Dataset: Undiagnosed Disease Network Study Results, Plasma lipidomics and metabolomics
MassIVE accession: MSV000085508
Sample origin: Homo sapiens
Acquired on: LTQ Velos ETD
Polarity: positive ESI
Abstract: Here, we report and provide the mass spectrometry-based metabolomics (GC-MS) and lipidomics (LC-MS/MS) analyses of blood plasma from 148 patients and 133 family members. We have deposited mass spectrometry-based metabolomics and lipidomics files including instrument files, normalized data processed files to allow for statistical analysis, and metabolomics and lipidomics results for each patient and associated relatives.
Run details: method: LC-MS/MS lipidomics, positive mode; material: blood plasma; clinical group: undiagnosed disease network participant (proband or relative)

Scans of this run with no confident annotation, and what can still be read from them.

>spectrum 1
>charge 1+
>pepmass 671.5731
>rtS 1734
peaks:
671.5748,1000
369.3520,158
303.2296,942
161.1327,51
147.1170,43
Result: A weak lead: CE 18:2, C45H76O2, [M+Na]+. Confidence 0.58.
Peak assignments: 671.5748 = C45H76NaO2+ precursor; 369.3520 = C27H45+; 303.2296 = C18H32NaO2+; 161.1327 = C12H17+; 147.1170 = C11H15+

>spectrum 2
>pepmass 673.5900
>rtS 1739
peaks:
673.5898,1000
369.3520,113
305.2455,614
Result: Ion C45H78NaO2+, likely [M+Na]+ of C45H78O2; structure open. Class: Steroids and steroid derivatives. Confidence 0.81.
Peak assignments: 673.5898 = C45H78NaO2+ precursor; 369.3520 = C27H45+; 305.2455 = C18H34NaO2+

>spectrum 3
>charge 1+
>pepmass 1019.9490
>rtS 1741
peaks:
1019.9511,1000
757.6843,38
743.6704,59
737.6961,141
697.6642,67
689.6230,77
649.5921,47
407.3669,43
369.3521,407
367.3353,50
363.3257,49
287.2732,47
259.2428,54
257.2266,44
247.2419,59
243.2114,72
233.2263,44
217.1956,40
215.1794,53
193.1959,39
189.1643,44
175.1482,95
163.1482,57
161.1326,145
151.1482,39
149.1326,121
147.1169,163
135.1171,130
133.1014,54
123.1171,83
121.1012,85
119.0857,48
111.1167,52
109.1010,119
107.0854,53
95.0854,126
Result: Ion C72H123O2+, likely [M+H]+ of C72H122O2; structure open. This scan alone may not settle the call. Confidence 0.71.
Peak assignments: 1019.9511 = C72H123O2+ precursor; 757.6843 = C53H89O2+; 743.6704 = C52H87O2+; 737.6961 = C54H89+; 697.6642 = C51H85+; 689.6230 = C48H81O2+; 649.5921 = C45H77O2+; 407.3669 = C30H47+; 369.3521 = C27H45+; 367.3353 = C27H43+; 363.3257 = C24H43O2+; 287.2732 = C21H35+; 259.2428 = C19H31+; 257.2266 = C19H29+; 247.2419 = C18H31+; 243.2114 = C18H27+; 233.2263 = C17H29+; 217.1956 = C16H25+; 215.1794 = C16H23+; 193.1959 = C14H25+; 189.1643 = C14H21+; 175.1482 = C13H19+; 163.1482 = C12H19+; 161.1326 = C12H17+; 151.1482 = C11H19+; 149.1326 = C11H17+; 147.1169 = C11H15+; 135.1171 = C10H15+; 133.1014 = C10H13+; 123.1171 = C9H15+; 121.1012 = C9H13+; 119.0857 = C9H11+; 111.1167 = C8H15+; 109.1010 = C8H13+; 107.0854 = C8H11+; 95.0854 = C7H11+
Structure candidates for C72H122O2 [M+H]+, most likely first: CC(C)CCCC(C)C1CCC2C3CC=C4CC(CCCCCCCCC=CCCCCCCCC(=O)OC5CCC6(C)C(=CCC7C6CCC6(C)C(C(C)CCCC(C)C)CCC76)C5)CCC4(C)C3CCC12C: 25%; not listed: 75%

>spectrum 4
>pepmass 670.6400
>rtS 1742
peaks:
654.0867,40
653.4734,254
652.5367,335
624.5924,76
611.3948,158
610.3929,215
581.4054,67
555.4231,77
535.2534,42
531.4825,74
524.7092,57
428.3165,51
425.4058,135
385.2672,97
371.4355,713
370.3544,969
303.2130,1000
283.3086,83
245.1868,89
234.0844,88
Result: Best ion formula, uncertain: C45H82NO2+. What was isolated is the M+2 isotope of that ion.

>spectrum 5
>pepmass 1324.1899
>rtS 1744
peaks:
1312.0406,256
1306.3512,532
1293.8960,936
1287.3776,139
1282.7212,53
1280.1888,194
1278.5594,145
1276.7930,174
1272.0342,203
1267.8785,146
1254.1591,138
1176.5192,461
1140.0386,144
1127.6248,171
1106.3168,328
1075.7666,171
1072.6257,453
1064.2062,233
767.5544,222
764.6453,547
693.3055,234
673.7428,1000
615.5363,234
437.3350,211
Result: Best ion formula, uncertain: C90H156NaO4+. Another ion of the same compound would help confirm this.

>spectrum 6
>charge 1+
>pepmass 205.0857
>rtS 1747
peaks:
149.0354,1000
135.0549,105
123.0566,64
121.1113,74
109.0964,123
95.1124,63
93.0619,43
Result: Ion formula C12H13O3+; adduct and structure open. This scan alone may not settle the call. Some main peaks are unassigned, so the spectrum may be mixed.

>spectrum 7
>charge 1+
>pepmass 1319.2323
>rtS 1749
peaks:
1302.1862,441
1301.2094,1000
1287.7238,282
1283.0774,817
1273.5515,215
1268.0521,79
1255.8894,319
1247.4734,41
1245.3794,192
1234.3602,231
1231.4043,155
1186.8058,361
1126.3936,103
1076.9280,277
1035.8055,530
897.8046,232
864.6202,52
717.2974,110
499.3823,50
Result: Ion formula C90H160NO4+; adduct and structure open. Another ion of the same compound would help confirm this. Some main peaks are unassigned, so the spectrum may be mixed.

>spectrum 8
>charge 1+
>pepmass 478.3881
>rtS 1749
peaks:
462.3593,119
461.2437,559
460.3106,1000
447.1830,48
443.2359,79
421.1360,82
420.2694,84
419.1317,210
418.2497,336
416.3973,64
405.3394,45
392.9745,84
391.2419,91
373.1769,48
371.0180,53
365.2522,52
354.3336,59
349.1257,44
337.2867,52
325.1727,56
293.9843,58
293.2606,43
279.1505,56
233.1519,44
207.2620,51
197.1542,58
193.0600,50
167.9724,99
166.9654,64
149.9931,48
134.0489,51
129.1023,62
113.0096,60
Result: Best ion formula, uncertain: C29H52NO4+. Some main peaks are unassigned, so the spectrum may be mixed.

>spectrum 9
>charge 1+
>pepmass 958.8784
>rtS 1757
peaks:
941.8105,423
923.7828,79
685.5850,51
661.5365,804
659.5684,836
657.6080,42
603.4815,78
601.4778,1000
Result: Best ion formula, uncertain: C61H116NO6+. This scan alone may not settle the call. Some main peaks are unassigned, so the spectrum may be mixed.

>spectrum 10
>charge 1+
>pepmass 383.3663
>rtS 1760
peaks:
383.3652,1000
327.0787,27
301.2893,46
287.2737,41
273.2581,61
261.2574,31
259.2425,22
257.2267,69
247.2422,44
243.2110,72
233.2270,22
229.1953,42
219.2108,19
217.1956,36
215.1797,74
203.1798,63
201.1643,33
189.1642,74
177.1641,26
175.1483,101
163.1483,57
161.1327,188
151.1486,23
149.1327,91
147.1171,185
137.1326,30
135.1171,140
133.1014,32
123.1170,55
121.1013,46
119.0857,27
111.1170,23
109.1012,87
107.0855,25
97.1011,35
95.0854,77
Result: Ion formula C28H47+; adduct and structure open. Class: Steroids and steroid derivatives. Confidence 1.00.
Peak assignments: 383.3652 = C28H47+ precursor; 301.2893 = C22H37+ (C6H10 lost); 287.2737 = C21H35+ (C7H12 lost); 273.2581 = C20H33+; 261.2574 = C19H33+; 259.2425 = C19H31+; 257.2267 = C19H29+; 247.2422 = C18H31+; 243.2110 = C18H27+; 233.2270 = C17H29+; 229.1953 = C17H25+; 219.2108 = C16H27+; 217.1956 = C16H25+; 215.1797 = C16H23+; 203.1798 = C15H23+; 201.1643 = C15H21+; 189.1642 = C14H21+; 177.1641 = C13H21+; 175.1483 = C13H19+; 163.1483 = C12H19+; 161.1327 = C12H17+; 151.1486 = C11H19+; 149.1327 = C11H17+; 147.1171 = C11H15+; 137.1326 = C10H17+; 135.1171 = C10H15+; 133.1014 = C10H13+; 123.1170 = C9H15+; 121.1013 = C9H13+; 119.0857 = C9H11+; 111.1170 = C8H15+; 109.1012 = C8H13+; 107.0855 = C8H11+; 97.1011 = C7H13+; 95.0854 = C7H11+
Structure candidates, most likely first: Campesterol, CC(C)C(C)CCC(C)C1CCC2C3CC=C4CC(O)CCC4(C)C3CCC12C as [M+H-H2O]+: 30%; 6alpha-hydroxycampestanol, CC(C)C(C)CCC(C)C1CCC2C3CC(O)C4CC(O)CCC4(C)C3CCC12C as [M+H-2H2O]+: 4%; not listed: 66%

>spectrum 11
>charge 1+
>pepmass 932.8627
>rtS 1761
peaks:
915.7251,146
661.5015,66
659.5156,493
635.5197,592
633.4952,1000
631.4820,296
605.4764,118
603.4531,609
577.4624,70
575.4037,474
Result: Best ion formula, uncertain: C59H114NO6+. Some main peaks are unassigned, so the spectrum may be mixed.

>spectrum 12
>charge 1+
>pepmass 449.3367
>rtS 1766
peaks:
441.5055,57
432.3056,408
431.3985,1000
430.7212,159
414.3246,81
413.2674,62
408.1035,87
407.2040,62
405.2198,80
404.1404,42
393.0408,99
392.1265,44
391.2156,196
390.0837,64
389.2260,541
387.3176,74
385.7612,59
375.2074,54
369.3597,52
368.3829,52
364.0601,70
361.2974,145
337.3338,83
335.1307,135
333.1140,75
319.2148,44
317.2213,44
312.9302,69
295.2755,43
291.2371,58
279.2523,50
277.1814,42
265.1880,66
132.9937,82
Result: Best ion formula, uncertain: C26H45N2O4+. This scan alone may not settle the call. Some main peaks are unassigned, so the spectrum may be mixed.

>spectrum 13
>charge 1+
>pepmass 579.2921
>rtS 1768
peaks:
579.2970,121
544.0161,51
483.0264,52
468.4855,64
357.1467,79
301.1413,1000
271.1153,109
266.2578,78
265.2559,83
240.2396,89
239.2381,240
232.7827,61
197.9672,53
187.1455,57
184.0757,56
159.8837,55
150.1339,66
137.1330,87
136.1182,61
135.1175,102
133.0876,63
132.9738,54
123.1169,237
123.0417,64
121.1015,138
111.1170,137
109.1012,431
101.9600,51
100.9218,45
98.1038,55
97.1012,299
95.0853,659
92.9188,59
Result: Ion C32H44NaO8+, likely [2M+Na]+ of C16H22O4; structure open. Another ion of the same compound would help confirm this. Confidence 0.71.
Peak assignments: 579.2970 = C32H44NaO8+ precursor; 357.1467 = C22H22NaO3+; 301.1413 = C16H22NaO4+; 271.1153 = C11H20NaO6+; 239.2381 = C16H31O+; 137.1330 = C10H17+; 135.1175 = C10H15+; 132.9738 = CH2NaO6+; 123.1169 = C9H15+; 123.0417 = C5H8NaO2+; 121.1015 = C9H13+; 111.1170 = C8H15+; 109.1012 = C8H13+; 97.1012 = C7H13+; 95.0853 = C7H11+

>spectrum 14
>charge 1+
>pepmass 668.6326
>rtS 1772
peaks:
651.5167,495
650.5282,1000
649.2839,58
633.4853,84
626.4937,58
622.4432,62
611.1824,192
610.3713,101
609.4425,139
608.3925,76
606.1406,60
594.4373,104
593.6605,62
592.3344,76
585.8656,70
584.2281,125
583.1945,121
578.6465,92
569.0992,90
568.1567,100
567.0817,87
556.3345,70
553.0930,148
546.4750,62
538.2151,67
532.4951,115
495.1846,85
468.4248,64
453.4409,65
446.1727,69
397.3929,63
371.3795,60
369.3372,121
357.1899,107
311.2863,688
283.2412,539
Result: Best ion formula, uncertain: C45H82NO2+. This scan alone may not settle the call. Some main peaks are unassigned, so the spectrum may be mixed.

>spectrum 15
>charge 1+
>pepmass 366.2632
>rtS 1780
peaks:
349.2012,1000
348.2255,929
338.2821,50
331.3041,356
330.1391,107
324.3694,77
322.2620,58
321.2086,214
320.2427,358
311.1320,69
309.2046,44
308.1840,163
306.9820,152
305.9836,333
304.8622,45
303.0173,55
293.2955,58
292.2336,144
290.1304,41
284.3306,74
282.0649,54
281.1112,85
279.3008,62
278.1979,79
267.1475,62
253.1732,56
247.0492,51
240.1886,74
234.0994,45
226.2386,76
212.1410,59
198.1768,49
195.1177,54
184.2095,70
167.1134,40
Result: Best ion formula, uncertain: C21H36NO4+. This scan alone may not settle the call. Some main peaks are unassigned, so the spectrum may be mixed.
